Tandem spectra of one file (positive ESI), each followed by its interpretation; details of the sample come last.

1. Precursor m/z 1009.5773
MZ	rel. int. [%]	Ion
67.0545	25	C5H7+
79.0544	52	C6H7+
81.0336	100	C5H5O+
81.0700	34	C6H9+
83.0492	43	C5H7O+
91.0542	34	C7H7+
93.0699	33	C7H9+
95.0491	41	C6H7O+
95.0856	20	C7H11+
97.0648	24	C6H9O+
105.0699	38	C8H9+
107.0491	24	C7H7O+
131.0855	40	C10H11+
133.1012	19
Call: Tentatively OCCOCCOCCOCCOCCOCCOCCOCCOCCOCCOCCOCCOCCOCCOCCOCCOCCOCCOCCOCCOCCOCCO (C44H90O23, [M+Na]+). Another ion of the same compound would help confirm this. tR 3.6 min.

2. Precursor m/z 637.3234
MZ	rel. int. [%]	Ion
70.0654	12	C4H8N+
73.0286	8	C3H5O2+
79.0543	7	C6H7+
81.0337	8	C5H5O+
85.0285	10	C4H5O2+
89.0598	18
148.0756	69	C9H10NO+
166.0863	100	C9H12NO2+
194.0812	45	C10H12NO3+
273.1593	41	C16H21N2O2+
291.1707	11	C16H23N2O3+
301.1540	62	C17H21N2O3+
319.1650	79	C17H23N2O4+
320.1679	7
Call: Tentative composition C34H45N4O8+. tR 3.6 min.

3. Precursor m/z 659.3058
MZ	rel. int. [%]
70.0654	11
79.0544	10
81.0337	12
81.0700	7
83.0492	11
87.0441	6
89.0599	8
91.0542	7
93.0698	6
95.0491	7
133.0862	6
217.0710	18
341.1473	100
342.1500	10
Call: Low-mass fragments fit 95.0491 C6H7O+, 93.0698 C7H9+, 91.0542 C7H7+, 89.0599 C4H9O2+, 87.0441 C4H7O2+, 83.0492 C5H7O+, 81.0700 C6H9+, 81.0337 C5H5O+, 79.0544 C6H7+, 70.0654 C4H8N+. tR 3.6 min.

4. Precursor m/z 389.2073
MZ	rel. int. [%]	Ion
162.0913	21	C10H12NO+
180.1018	12	C10H14NO2+
204.1018	3
222.1125	100	C12H16NO3+
223.1158	6
264.1225	13	C14H18NO4+
Call: Tentative composition C21H29N2O5+. This scan alone may not settle the call. tR 3.6 min.

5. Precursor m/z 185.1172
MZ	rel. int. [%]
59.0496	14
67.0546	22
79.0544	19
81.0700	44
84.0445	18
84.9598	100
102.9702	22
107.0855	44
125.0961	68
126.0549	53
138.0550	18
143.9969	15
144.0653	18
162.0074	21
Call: Ion C10H17O3+, likely [M+H]+ of C10H16O3; structure open. Much of the strong signal is not assigned to this ion. tR 3.7 min.

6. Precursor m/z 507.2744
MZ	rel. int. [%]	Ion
60.0812	27	C3H10N+
70.0654	18	C4H8N+
85.0285	100	C4H5O2+
86.0965	13	C5H12N+
89.0598	22	C4H9O2+
119.0856	19	C9H11+
126.0219	48	C2H8NO3S+
144.1019	25	C7H14NO2+
175.1482	17	C13H19+
185.1326	16	C14H17+
203.1430	17	C14H19O+
221.1539	31	C14H21O2+
382.2588	41	C21H36NO5+
507.2731	74	precursor
Call: Ion C23H43N2O8S+, likely [M+H]+ of C23H42N2O8S; structure open. tR 3.7 min.
Possible structures for C23H42N2O8S [M+H]+ (probability): 0.11 C[N+](C)(C)CC(CC(=O)[O-])OC(=O)CCCCCCCC=CCCCC(=O)NCCS(=O)(=O)O (in silico); 0.89 something else

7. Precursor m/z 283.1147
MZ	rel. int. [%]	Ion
60.0812	2
81.0700	4	C6H9+
84.0445	12
85.0285	15	C4H5O2+
89.0597	18	C4H9O2+
95.0856	4	C7H11+
123.0803	4	C8H11O+
124.0756	5
130.0500	5
133.0859	8
141.0909	3	C8H13O2+
163.0734	4	C8H12NaO2+
223.0943	26	C10H16NaO4+
283.1152	100	precursor
Call: Ion C12H20NaO6+, likely [M+Na]+ of C12H20O6; structure open. tR 3.7 min.

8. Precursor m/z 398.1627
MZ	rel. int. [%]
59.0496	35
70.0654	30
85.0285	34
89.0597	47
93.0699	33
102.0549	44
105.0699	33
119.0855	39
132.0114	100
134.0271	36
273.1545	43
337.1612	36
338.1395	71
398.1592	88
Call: Low-mass fragments fit 119.0855 C9H11+, 105.0699 C8H9+, 102.0549 C4H8NO2+, 93.0699 C7H9+, 89.0597 C4H9O2+, 85.0285 C4H5O2+, 70.0654 C4H8N+, 59.0496 C3H7O+. tR 3.7 min.

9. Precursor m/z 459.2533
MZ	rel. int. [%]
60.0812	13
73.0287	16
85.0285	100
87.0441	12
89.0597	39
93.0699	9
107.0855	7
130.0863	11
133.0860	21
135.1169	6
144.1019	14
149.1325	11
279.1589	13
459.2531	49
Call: Low-mass fragments fit 149.1325 C11H17+, 144.1019 C7H14NO2+, 135.1169 C10H15+, 130.0863 C6H12NO2+, 107.0855 C8H11+, 93.0699 C7H9+, 89.0597 C4H9O2+, 87.0441 C4H7O2+, 85.0285 C4H5O2+, 73.0287 C3H5O2+, 60.0812 C3H10N+. Formula candidates: C22H39N2O6S+, score 0.11. tR 3.7 min.

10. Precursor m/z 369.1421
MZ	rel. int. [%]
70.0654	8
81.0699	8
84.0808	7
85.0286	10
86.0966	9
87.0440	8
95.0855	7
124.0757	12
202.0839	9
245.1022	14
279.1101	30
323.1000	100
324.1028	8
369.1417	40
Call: Neutral losses: C2H6O to 323.1000. Low-mass fragments fit 124.0757 C7H10NO+, 95.0855 C7H11+, 87.0440 C4H7O2+, 86.0966 C5H12N+, 85.0286 C4H5O2+, 84.0808 C5H10N+, 81.0699 C6H9+, 70.0654 C4H8N+. tR 3.7 min.

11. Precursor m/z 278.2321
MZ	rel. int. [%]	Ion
56.0500	2	C3H6N+
58.0656	4	C3H8N+
74.0603	3	C3H8NO+
85.0285	3	C4H5O2+
86.0601	4	C4H8NO+
88.0757	6	C4H10NO+
104.0706	3	C4H10NO2+
132.1019	2	C6H14NO2+
162.1126	2	C7H16NO3+
166.1075	4	C6H16NO4+
186.1852	34	C11H24NO+
199.1328	3
230.2115	12	C13H28NO2+
278.2322	100	precursor
Call: Ion C14H32NO4+, likely [M+H]+ of C14H31NO4; structure open. tR 3.8 min.
Possible structures for C14H31NO4 [M+H]+ (probability): 0.18 CCCCCCCC[N+]([O-])(CCO)CCOCCO (in silico); 0.04 3-[2,3-dihydroxypropyl(octyl)amino]propane-1,2-diol, CCCCCCCCN(CC(O)CO)CC(O)CO; 0.78 something else

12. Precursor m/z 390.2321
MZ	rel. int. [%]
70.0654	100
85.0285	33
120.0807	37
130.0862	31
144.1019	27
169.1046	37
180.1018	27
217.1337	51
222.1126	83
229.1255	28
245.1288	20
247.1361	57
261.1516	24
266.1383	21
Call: Low-mass fragments fit 144.1019 C7H14NO2+, 130.0862 C6H12NO2+, 120.0807 C8H10N+, 85.0285 C4H5O2+, 70.0654 C4H8N+. tR 3.8 min.

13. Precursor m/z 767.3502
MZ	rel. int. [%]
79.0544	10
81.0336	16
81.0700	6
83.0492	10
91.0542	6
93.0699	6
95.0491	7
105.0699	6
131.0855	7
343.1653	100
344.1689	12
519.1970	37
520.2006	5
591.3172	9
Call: Low-mass fragments fit 131.0855 C10H11+, 105.0699 C8H9+, 95.0491 C6H7O+, 93.0699 C7H9+, 91.0542 C7H7+, 83.0492 C5H7O+, 81.0700 C6H9+, 81.0336 C5H5O+, 79.0544 C6H7+. tR 3.8 min.

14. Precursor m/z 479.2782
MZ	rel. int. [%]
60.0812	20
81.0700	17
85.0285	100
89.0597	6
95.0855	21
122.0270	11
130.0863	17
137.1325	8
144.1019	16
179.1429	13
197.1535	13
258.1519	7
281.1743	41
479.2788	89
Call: Low-mass fragments fit 144.1019 C7H14NO2+, 137.1325 C10H17+, 130.0863 C6H12NO2+, 95.0855 C7H11+, 89.0597 C4H9O2+, 85.0285 C4H5O2+, 81.0700 C6H9+, 60.0812 C3H10N+. Formula candidates: C22H43N2O7S+, score 0.13. tR 3.8 min.

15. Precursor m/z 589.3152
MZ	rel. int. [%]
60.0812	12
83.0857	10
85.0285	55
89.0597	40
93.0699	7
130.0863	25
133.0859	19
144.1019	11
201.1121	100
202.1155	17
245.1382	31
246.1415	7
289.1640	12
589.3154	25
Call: Low-mass fragments fit 144.1019 C7H14NO2+, 130.0863 C6H12NO2+, 93.0699 C7H9+, 89.0597 C4H9O2+, 85.0285 C4H5O2+, 83.0857 C6H11+, 60.0812 C3H10N+. tR 3.8 min.

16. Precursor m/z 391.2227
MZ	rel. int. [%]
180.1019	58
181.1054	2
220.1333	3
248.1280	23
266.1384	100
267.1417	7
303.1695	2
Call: Formula candidates: C21H31N2O5+, score 0.82. Assuming C21H31N2O5+: main product ions: 266.1384 C14H20NO4+, 248.1280 C14H18NO3+, 180.1019 C10H14NO2+. tR 3.9 min.

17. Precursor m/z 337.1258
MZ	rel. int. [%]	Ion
69.0702	19	C5H9+
79.0544	23	C6H7+
81.0700	31	C6H9+
83.0493	23	C5H7O+
93.0699	45	C7H9+
95.0856	100	C7H11+
121.1012	35	C9H13+
137.1325	31	C10H17+
139.1118	27	C9H15O+
155.1430	31	C10H19O+
173.0962	30	C12H13O+
195.1379	25	C12H19O2+
277.1047	19	C13H18NaO5+
277.1411	19
Call: Tentative composition C15H22NaO7+. tR 3.9 min.

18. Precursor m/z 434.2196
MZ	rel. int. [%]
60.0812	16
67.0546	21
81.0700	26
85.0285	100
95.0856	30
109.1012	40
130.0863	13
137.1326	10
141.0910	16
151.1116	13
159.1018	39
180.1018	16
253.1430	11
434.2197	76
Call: Low-mass fragments fit 159.1018 C8H15O3+, 151.1116 C10H15O+, 141.0910 C8H13O2+, 137.1326 C10H17+, 130.0863 C6H12NO2+, 109.1012 C8H13+, 95.0856 C7H11+, 85.0285 C4H5O2+, 81.0700 C6H9+, 67.0546 C5H7+, 60.0812 C3H10N+. Formula candidates: C20H36NO7S+, score 0.28. tR 3.9 min.

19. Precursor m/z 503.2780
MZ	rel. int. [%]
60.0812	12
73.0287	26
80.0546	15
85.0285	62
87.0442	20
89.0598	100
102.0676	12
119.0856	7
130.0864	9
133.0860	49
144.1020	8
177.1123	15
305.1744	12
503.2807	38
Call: Low-mass fragments fit 144.1020 C7H14NO2+, 130.0864 C6H12NO2+, 119.0856 C9H11+, 89.0598 C4H9O2+, 87.0442 C4H7O2+, 85.0285 C4H5O2+, 73.0287 C3H5O2+, 60.0812 C3H10N+. Formula candidates: C24H43N2O7S+, score 0.20. tR 3.9 min.

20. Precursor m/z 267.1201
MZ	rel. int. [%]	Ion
58.9955	5
60.0812	7
67.0546	7	C5H7+
69.0702	5	C5H9+
81.0701	15	C6H9+
85.0285	35	C4H5O2+
86.9900	7
88.0394	5
95.0856	11	C7H11+
105.0006	6
125.0709	7
125.0960	21	C8H13O+
207.0992	48	C10H16NaO3+
267.1201	100	precursor
Call: Ion C12H20NaO5+, likely [M+Na]+ of C12H20O5; structure open. Another ion of the same compound would help confirm this. tR 3.9 min.

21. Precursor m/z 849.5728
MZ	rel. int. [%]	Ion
79.0544	65	C6H7+
81.0336	100	C5H5O+
81.0700	39	C6H9+
83.0492	55	C5H7O+
91.0542	38	C7H7+
93.0699	35	C7H9+
95.0491	41	C6H7O+
95.0855	25	C7H11+
97.0648	25	C6H9O+
105.0699	42	C8H9+
107.0492	26	C7H7O+
131.0855	40	C10H11+
353.2478	72	C24H33O2+
371.2585	61	C24H35O3+
Call: Tentative composition C48H81O12+. tR 4.0 min.

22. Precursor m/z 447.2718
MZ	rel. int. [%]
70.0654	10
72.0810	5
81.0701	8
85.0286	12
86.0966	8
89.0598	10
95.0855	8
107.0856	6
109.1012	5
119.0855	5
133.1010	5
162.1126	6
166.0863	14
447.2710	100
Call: Low-mass fragments fit 162.1126 C7H16NO3+, 119.0855 C9H11+, 109.1012 C8H13+, 107.0856 C8H11+, 95.0855 C7H11+, 89.0598 C4H9O2+, 86.0966 C5H12N+, 85.0286 C4H5O2+, 81.0701 C6H9+, 72.0810 C4H10N+, 70.0654 C4H8N+. tR 4.0 min.

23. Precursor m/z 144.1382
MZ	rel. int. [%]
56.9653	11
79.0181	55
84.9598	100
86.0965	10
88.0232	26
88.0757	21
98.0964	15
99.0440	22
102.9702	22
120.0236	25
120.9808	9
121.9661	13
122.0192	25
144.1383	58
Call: Ion C8H18NO+, likely [M+H]+ of C8H17NO; structure open. Much of the strong signal is not assigned to this ion. tR 4.0 min.

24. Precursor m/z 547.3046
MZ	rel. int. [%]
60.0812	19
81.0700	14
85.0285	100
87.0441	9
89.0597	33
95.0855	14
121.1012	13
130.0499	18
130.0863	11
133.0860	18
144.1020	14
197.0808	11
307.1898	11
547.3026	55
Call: Formula candidates: C26H47N2O8S+, score 0.51. Assuming C26H47N2O8S+: peaks explained: 307.1898 C18H27O4+, 197.0808 C10H13O4+, 144.1020 C7H14NO2+, 130.0863 C6H12NO2+, 130.0499 C5H8NO3+, 121.1012 C9H13+, 95.0855 C7H11+, 89.0597 C4H9O2+, 87.0441 C4H7O2+, 85.0285 C4H5O2+, 81.0700 C6H9+, 60.0812 C3H10N+. tR 4.0 min.

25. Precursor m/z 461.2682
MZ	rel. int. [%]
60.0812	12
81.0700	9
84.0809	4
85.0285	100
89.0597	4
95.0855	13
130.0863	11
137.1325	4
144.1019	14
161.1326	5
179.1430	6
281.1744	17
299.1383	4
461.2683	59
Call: Formula candidates: C22H41N2O6S+, score 0.55. Assuming C22H41N2O6S+: assigned ions: 281.1744 C16H25O4+, 179.1430 C12H19O+, 161.1326 C12H17+, 144.1019 C7H14NO2+, 137.1325 C10H17+, 130.0863 C6H12NO2+, 95.0855 C7H11+, 85.0285 C4H5O2+, 81.0700 C6H9+, 60.0812 C3H10N+. tR 4.0 min.

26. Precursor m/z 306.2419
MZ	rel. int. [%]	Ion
56.0500	6	C3H6N+
58.0656	15	C3H8N+
60.0812	4	C3H10N+
79.0544	4	C6H7+
81.0700	5	C6H9+
85.0285	18	C4H5O2+
91.0542	53	C7H7+
93.0700	4	C7H9+
95.0855	5	C7H11+
106.0322	4
119.0856	4	C9H11+
152.0376	11
214.1802	25	C12H24NO2+
306.2420	100	precursor
Call: Tentative composition C19H32NO2+. tR 4.0 min.
Possible structures (probability): 0.07 androstanedione, CC12CCC3C(CCC4CC(=O)CCC43C)C1CCC2=O as [M+NH4]+; 0.05 benzyl-dimethyl-(2-octoxy-2-oxoethyl)azanium, CCCCCCCCOC(=O)C[N+](C)(C)Cc1ccccc1 as [M]+; 0.04 Amafolone, CC12CCC3C(CCC4CC(N)C(O)CC43C)C1CCC2=O as [M+H]+; 0.03 Samandarin, CC12CCC3C(CCC4CC5NCC(O5)C43C)C1CC(O)C2 as [M+H]+; 0.81 something else

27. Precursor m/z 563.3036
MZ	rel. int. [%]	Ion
70.0654	1
73.0286	4	C3H5O2+
73.0651	2	C4H9O+
80.0545	2
85.0285	4	C4H5O2+
87.0441	6	C4H7O2+
89.0598	27	C4H9O2+
102.0674	2
133.0860	13
144.0772	1
177.1122	5	C8H17O4+
188.1028	2
375.1990	2	C16H32NaO8+
563.3030	100	precursor
Call: Ion C25H48NaO12+, likely [M+Na]+ of C25H48O12; structure open. Another ion of the same compound would help confirm this. tR 4.0 min.

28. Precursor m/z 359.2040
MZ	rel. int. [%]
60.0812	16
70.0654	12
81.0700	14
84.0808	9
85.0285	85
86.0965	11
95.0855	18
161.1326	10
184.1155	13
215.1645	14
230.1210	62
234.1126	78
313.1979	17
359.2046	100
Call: Neutral losses: CH2O2 to 313.1979. Low-mass fragments fit 161.1326 C12H17+, 95.0855 C7H11+, 86.0965 C5H12N+, 85.0285 C4H5O2+, 84.0808 C5H10N+, 81.0700 C6H9+, 70.0654 C4H8N+, 60.0812 C3H10N+. tR 4.0 min.

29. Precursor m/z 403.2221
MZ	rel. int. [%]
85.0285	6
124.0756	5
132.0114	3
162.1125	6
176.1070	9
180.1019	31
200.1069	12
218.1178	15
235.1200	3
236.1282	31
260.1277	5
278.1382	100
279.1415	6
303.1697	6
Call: Formula candidates: C22H31N2O5+, score 0.61. If right, neutral C22H30N2O5, [M+H]+. Assuming C22H31N2O5+: peaks explained: 303.1697 C17H23N2O3+, 278.1382 C15H20NO4+, 260.1277 C15H18NO3+, 236.1282 C13H18NO3+, 218.1178 C13H16NO2+, 200.1069 C13H14NO+, 180.1019 C10H14NO2+, 176.1070 C11H14NO+, 162.1125 C7H16NO3+, 124.0756 C7H10NO+, 85.0285 C4H5O2+. tR 4.1 min.

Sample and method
Species: Homo sapiens
Instrument: Q Exactive
Study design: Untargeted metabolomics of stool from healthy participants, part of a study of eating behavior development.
Clinical group: healthy
Extract: ethanol-water (9:1)
Material: stool
Method: C18 RP-UHPLC, Q Exactive, positive mode
Project: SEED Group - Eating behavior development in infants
